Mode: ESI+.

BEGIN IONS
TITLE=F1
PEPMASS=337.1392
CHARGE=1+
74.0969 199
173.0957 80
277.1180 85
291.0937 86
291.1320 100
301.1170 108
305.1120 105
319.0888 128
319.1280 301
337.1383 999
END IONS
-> Mass differences fit C2H4O2 to 277.1180. Fragments with one fitting formula: 74.0969 C4H12N+. tR 1.6 min.

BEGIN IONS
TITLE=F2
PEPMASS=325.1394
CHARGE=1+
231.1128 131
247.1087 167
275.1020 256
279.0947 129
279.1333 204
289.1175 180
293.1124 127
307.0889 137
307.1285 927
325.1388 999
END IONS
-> Composition C15H21N2O6+; not identified further. tR 1.7 min.

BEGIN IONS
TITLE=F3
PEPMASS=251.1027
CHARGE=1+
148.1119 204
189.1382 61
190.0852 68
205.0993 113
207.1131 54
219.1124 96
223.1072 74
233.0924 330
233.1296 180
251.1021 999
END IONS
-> Composition C12H15N2O4+; not identified further. This scan alone may not settle the call. tR 1.5 min.

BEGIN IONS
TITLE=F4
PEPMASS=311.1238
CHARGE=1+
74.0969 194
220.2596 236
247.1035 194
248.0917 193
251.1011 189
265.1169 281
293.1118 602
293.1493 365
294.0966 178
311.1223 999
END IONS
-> Fragments with one fitting formula: 74.0969 C4H12N+. tR 1.7 min.

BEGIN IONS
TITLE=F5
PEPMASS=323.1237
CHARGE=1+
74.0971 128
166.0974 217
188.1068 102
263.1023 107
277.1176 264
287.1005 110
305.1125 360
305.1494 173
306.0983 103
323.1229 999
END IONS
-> Composition C15H19N2O6+; not identified further. This scan alone may not settle the call. tR 1.7 min.

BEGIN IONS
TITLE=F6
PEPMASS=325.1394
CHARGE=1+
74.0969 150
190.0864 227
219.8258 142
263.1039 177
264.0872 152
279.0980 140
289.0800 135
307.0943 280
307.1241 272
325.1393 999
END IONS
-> Ion C15H21N2O6+, likely [M+H]+ of C15H20N2O6; structure open. Confidence 0.71. tR 1.4 min.
Assigned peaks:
325.1393 C15H21N2O6+ (precursor)
279.0980 C13H15N2O5+ (C2H6O lost)
264.0872 C13H14NO5+ (C2H7NO lost)
263.1039 C13H15N2O4+ (C2H6O2 lost)
190.0864 C11H12NO2+ (C4H9NO4 lost)
74.0969 C4H12N+

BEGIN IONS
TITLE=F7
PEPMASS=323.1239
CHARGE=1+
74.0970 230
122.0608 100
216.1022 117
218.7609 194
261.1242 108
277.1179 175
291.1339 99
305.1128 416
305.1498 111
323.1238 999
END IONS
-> Ion C15H19N2O6+, likely [M+H]+ of C15H18N2O6; structure open. Confidence 0.82. tR 1.6 min.
Assigned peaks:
323.1238 C15H19N2O6+ (precursor)
261.1242 C14H17N2O3+ (CH2O3 lost)
216.1022 C13H14NO2+ (C2H5NO4 lost)
122.0608 C7H8NO+
74.0970 C4H12N+

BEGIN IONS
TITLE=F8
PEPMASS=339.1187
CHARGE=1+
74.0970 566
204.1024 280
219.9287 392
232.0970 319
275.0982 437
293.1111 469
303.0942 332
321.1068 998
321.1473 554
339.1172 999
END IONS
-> Composition C15H19N2O7+; not identified further. This scan alone may not settle the call. tR 1.7 min.

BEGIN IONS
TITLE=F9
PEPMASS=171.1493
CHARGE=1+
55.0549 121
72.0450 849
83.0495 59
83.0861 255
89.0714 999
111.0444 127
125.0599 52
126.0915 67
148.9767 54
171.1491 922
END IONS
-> Ion C9H19N2O+, likely [M+H]+ of C9H18N2O; structure open. Confidence 0.88. tR 1.5 min.
Possible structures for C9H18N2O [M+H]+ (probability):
3-Cyclohexyl-1,1-dimethylurea, CN(C)C(=O)NC1CCCCC1: 0.14
none of these: 0.86
Assigned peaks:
171.1491 C9H19N2O+ (precursor)
126.0915 C7H12NO+ (C2H7N lost)
89.0714 C3H9N2O+ (C6H10 lost)
83.0861 C6H11+ (C3H8N2O lost)
83.0495 C5H7O+ (C4H12N2 lost)
72.0450 C3H6NO+ (C6H13N lost)
55.0549 C4H7+ (C5H12N2O lost)

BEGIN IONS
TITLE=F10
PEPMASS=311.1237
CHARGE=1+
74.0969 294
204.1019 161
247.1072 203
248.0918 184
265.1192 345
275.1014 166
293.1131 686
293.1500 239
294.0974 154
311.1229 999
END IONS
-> Ion C14H19N2O6+, likely [M+H]+ of C14H18N2O6; structure open. Confidence 0.71. tR 1.6 min.
Assigned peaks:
311.1229 C14H19N2O6+ (precursor)
294.0974 C14H16NO6+ (NH3 lost)
293.1131 C14H17N2O5+ (H2O lost)
265.1192 C13H17N2O4+ (CH2O2 lost)
248.0918 C13H14NO4+ (CH5NO2 lost)
204.1019 C12H14NO2+ (C2H5NO4 lost)
74.0969 C4H12N+

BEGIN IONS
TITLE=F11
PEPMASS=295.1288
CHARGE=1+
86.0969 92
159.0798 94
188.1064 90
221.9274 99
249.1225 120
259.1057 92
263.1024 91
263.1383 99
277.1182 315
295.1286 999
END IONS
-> Ion C14H19N2O5+, likely [M+H]+ of C14H18N2O5; structure open. Confidence 0.89. tR 1.7 min.
Assigned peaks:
295.1286 C14H19N2O5+ (precursor)
277.1182 C14H17N2O4+ (H2O lost)
86.0969 C5H12N+

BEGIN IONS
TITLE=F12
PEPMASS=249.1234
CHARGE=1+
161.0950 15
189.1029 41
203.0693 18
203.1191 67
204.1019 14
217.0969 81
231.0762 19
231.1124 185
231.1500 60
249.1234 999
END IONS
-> Composition C13H17N2O3+; not identified further. tR 1.6 min.

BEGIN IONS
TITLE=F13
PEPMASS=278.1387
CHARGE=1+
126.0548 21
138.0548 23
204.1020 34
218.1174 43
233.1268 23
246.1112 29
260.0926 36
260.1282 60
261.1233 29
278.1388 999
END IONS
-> Ion C15H20NO4+, likely [M+H]+ of C15H19NO4; structure open. tR 1.5 min.

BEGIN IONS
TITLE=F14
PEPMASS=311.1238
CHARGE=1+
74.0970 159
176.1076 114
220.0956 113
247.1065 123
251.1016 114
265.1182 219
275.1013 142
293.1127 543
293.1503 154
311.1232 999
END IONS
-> Composition C14H19N2O6+; not identified further. Confidence 0.95. tR 1.4 min.
Assigned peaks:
311.1232 C14H19N2O6+ (precursor)
265.1182 C13H17N2O4+ (CH2O2 lost)
176.1076 C11H14NO+ (C3H5NO5 lost)
74.0970 C4H12N+

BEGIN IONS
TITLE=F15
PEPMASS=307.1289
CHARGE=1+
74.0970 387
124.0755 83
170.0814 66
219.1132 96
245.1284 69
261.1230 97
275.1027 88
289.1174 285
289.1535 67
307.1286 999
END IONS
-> Ion formula probably C15H19N2O5+. Confidence 0.80. tR 1.6 min.
Assigned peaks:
307.1286 C15H19N2O5+ (precursor)
275.1027 C14H15N2O4+ (CH4O lost)
245.1284 C14H17N2O2+ (CH2O3 lost)
219.1132 C12H15N2O2+ (C3H4O3 lost)
170.0814 C8H12NO3+ (C7H7NO2 lost)
124.0755 C7H10NO+ (C8H9NO4 lost)
74.0970 C4H12N+

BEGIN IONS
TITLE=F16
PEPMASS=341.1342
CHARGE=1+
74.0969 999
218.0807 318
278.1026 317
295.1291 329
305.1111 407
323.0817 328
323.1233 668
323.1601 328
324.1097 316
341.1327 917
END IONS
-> Ion formula probably C15H21N2O7+. Confidence 0.81. tR 1.7 min.
Assigned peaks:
341.1327 C15H21N2O7+ (precursor)
324.1097 C15H18NO7+ (NH3 lost)
295.1291 C14H19N2O5+ (CH2O2 lost)
278.1026 C14H16NO5+ (CH5NO2 lost)
74.0969 C4H12N+

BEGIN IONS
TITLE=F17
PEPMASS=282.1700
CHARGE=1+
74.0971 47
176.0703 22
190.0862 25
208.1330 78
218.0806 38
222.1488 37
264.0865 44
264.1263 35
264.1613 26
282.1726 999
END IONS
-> Mass differences fit H2O to 264.1613, C2H4O2 to 222.1488. Fragments with one fitting formula: 74.0971 C4H12N+. tR 1.6 min.

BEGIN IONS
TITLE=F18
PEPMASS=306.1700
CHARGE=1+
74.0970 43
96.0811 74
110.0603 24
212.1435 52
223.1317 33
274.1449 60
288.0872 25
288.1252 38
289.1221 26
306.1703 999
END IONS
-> Ion formula probably C17H24NO4+. Confidence 0.72. tR 1.5 min.
Assigned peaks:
306.1703 C17H24NO4+ (precursor)
274.1449 C16H20NO3+ (CH4O lost)
212.1435 C15H18N+ (C2H6O4 lost)
110.0603 C6H8NO+ (C11H16O3 lost)
96.0811 C6H10N+
74.0970 C4H12N+

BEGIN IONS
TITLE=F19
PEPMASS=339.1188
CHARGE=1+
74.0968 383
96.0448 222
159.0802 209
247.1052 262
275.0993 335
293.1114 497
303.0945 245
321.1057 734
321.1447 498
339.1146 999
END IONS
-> Ion formula probably C15H19N2O7+. This scan alone may not settle the call. tR 1.6 min.

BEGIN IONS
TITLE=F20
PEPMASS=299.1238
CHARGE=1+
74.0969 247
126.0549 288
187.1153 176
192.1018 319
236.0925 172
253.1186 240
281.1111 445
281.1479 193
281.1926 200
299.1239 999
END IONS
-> Ion C13H19N2O6+, likely [M+H]+ of C13H18N2O6; structure open. Confidence 0.79. tR 1.4 min.
Assigned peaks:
299.1239 C13H19N2O6+ (precursor)
253.1186 C12H17N2O4+ (CH2O2 lost)
236.0925 C12H14NO4+ (CH5NO2 lost)
192.1018 C11H14NO2+ (C2H5NO4 lost)
126.0549 C6H8NO2+ (C7H11NO4 lost)
74.0969 C4H12N+

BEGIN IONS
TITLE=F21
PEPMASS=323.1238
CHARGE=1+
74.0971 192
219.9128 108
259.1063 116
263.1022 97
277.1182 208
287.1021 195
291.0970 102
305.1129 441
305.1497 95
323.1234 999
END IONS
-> Ion formula probably C15H19N2O6+. tR 1.5 min.

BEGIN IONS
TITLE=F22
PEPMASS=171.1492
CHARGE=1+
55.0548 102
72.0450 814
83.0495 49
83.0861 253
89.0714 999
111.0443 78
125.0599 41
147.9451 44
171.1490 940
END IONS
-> Ion C9H19N2O+, likely [M+H]+ of C9H18N2O; structure open. Confidence 0.88. tR 1.4 min.
Possible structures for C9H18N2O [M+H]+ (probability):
3-Cyclohexyl-1,1-dimethylurea, CN(C)C(=O)NC1CCCCC1: 0.14
none of these: 0.86
Assigned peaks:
171.1490 C9H19N2O+ (precursor)
89.0714 C3H9N2O+ (C6H10 lost)
83.0861 C6H11+ (C3H8N2O lost)
83.0495 C5H7O+ (C4H12N2 lost)
72.0450 C3H6NO+ (C6H13N lost)
55.0548 C4H7+ (C5H12N2O lost)

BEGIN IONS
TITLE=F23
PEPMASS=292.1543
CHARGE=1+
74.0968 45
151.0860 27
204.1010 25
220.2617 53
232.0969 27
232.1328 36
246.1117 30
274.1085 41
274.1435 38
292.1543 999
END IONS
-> Composition C16H22NO4+; not identified further. This scan alone may not settle the call. tR 1.6 min.

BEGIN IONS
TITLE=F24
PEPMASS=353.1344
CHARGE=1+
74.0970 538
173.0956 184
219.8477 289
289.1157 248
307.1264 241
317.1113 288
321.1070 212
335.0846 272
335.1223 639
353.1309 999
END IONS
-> Fragments with one fitting formula: 74.0970 C4H12N+. tR 1.5 min.

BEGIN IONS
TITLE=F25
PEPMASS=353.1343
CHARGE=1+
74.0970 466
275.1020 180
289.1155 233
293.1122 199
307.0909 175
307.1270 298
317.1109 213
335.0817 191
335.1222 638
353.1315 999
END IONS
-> Fragments with one fitting formula: 74.0970 C4H12N+. tR 1.6 min.

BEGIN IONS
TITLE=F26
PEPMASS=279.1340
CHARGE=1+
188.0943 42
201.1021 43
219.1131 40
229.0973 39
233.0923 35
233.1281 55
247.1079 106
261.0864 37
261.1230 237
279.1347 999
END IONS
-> Ion formula probably C14H19N2O4+. Confidence 0.76. tR 1.6 min.
Assigned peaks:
279.1347 C14H19N2O4+ (precursor)
247.1079 C13H15N2O3+ (CH4O lost)
233.0923 C12H13N2O3+ (C2H6O lost)
229.0973 C13H13N2O2+ (CH6O2 lost)
219.1131 C12H15N2O2+ (C2H4O2 lost)
201.1021 C12H13N2O+ (C2H6O3 lost)
188.0943 C11H12N2O+•

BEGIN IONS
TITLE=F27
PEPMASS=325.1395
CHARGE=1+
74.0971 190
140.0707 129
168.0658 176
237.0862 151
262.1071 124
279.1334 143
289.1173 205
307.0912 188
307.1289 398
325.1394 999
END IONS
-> Ion formula probably C15H21N2O6+. Confidence 0.57. tR 1.5 min.
Assigned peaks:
325.1394 C15H21N2O6+ (precursor)
307.1289 C15H19N2O5+ (H2O lost)
168.0658 C8H10NO3+ (C7H11NO3 lost)
140.0707 C7H10NO2+ (C8H11NO4 lost)
74.0971 C4H12N+

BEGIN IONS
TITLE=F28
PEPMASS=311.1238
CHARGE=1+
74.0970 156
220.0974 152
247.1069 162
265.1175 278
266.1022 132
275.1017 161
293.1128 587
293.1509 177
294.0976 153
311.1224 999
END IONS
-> Mass differences fit NH3 to 294.0976, CH3NO to 266.1022. Fragments with one fitting formula: 74.0970 C4H12N+. tR 1.5 min.

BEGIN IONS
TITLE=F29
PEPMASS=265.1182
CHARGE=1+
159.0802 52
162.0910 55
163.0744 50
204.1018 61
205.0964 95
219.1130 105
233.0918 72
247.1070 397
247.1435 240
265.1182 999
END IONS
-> Composition C13H17N2O4+; not identified further. This scan alone may not settle the call. tR 1.7 min.

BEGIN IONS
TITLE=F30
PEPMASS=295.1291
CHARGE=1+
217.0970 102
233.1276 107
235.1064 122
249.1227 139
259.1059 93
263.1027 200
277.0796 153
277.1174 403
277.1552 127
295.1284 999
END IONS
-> Ion C14H19N2O5+, likely [M+H]+ of C14H18N2O5; structure open. tR 1.6 min.

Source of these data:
Source given for the study: environmental samples
Acquired on: Q Exactive
Material: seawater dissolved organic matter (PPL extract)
Setting: CTD cast seawater
Method: LC-MS/MS positive mode, Q Exactive
Data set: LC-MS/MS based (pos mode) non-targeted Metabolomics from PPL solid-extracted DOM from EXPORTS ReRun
